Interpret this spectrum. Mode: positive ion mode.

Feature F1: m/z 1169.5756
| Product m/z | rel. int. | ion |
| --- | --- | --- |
| 159.1130 | 432 | C7H15N2O2+ |
| 166.0864 | 156 | C9H12NO2+ |
| 187.1078 | 605 | C8H15N2O3+ |
| 206.1177 | 83 | C12H16NO2+ |
| 216.1021 | 84 | C13H14NO2+ |
| 234.1126 | 224 | C13H16NO3+ |
| 265.1549 | 158 | C14H21N2O3+ |
| 285.1236 | 999 | C16H17N2O3+ |
| 286.1270 | 52 |  |
| 303.1341 | 644 | C16H19N2O4+ |
| 321.1447 | 71 | C16H21N2O5+ |
| 352.1869 | 141 | C17H26N3O5+ |
| 356.1971 | 137 | C20H26N3O3+ |
| 374.2077 | 251 | C20H28N3O4+ |
| 384.1922 | 117 |  |
| 392.2181 | 61 | C20H30N3O5+ |
| 402.2027 | 868 | C21H28N3O5+ |
| 403.2060 | 82 |  |
| 420.2130 | 65 | C21H30N3O6+ |
Annotation: Likely formula C30H40N4O8 ([2M+H]+, ion C60H81N8O16+). Another ion of the same compound would help confirm this. Elutes at 5.0 min.

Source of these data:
Species: Streptomyces sp.
Mass spectrometer: Q Exactive
Run details: method: C18 reversed phase, positive mode DDA, Q Exactive; extract: methanol; time: 14 days; material: culture extract; medium: ISP-2 agar
Project: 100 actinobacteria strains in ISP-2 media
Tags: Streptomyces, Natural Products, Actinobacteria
